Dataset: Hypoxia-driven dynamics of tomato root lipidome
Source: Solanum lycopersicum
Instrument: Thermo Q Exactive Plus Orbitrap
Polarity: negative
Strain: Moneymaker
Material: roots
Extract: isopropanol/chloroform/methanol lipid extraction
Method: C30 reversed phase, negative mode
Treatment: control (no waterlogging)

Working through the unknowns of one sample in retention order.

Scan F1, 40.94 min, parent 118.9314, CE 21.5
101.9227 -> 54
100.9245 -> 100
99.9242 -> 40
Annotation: Reads as inorganic or metal-containing ion. The spectrum may be mixed.

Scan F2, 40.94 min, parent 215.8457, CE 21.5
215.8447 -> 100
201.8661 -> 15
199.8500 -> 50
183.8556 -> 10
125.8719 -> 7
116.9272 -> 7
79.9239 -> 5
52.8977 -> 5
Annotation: Reads as inorganic or metal-containing ion.

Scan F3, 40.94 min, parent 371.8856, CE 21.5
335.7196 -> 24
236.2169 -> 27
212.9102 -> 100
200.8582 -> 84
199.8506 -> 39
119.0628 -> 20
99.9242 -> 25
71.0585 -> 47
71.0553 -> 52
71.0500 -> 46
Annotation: Reads as inorganic or metal-containing ion.

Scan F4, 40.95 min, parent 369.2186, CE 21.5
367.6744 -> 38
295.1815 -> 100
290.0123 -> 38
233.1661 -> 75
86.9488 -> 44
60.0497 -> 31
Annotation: Best ion formula, uncertain: C22H29N2O3-.

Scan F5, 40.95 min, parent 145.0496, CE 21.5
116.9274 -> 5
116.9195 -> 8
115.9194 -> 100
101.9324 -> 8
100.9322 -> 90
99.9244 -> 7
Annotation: Reads as inorganic or metal-containing ion. The spectrum may be mixed.

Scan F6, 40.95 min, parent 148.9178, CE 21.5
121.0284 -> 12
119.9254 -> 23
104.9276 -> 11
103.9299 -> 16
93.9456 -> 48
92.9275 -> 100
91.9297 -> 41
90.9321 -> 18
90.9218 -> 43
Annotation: Reads as inorganic or metal-containing ion.

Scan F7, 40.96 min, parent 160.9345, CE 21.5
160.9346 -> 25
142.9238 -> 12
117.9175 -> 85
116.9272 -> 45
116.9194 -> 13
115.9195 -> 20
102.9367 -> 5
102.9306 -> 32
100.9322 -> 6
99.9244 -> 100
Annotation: Reads as inorganic or metal-containing ion. The spectrum may be mixed.

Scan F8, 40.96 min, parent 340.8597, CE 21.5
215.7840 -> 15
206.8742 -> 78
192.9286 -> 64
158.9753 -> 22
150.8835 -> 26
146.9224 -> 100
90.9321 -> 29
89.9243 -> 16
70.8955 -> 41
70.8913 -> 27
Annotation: Reads as inorganic or metal-containing ion.

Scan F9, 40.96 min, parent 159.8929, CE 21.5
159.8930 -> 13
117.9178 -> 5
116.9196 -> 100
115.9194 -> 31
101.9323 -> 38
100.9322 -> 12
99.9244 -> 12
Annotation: Reads as inorganic or metal-containing ion. The spectrum may be mixed.

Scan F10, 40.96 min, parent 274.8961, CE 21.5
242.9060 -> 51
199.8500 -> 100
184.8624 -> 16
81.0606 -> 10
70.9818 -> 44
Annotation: Reads as inorganic or metal-containing ion.

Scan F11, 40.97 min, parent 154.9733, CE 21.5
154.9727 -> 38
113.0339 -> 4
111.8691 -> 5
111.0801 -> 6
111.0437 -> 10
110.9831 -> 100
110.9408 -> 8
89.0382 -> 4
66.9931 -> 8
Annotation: Reads as inorganic or metal-containing ion.

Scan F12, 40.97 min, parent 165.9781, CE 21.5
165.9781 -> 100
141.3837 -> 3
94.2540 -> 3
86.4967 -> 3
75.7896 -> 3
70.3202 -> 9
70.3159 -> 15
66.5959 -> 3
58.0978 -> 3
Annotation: Reads as inorganic or metal-containing ion. A better scan would help confirm this.

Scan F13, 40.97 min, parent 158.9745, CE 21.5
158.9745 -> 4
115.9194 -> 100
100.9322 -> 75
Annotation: Reads as inorganic or metal-containing ion.

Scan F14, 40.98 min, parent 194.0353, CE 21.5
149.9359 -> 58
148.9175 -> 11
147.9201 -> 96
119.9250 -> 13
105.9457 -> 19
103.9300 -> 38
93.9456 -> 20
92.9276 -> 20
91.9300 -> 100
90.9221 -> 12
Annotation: Reads as inorganic or metal-containing ion. The spectrum may be mixed.

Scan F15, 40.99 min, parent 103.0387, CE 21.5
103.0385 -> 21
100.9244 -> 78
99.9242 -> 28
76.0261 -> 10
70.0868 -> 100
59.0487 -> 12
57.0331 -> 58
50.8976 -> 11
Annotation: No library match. No formula scored well. Losses from the precursor: CH2O2 to 57.0331. The spectrum may be mixed.

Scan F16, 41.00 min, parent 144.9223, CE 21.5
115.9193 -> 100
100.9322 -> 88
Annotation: Reads as inorganic or metal-containing ion.
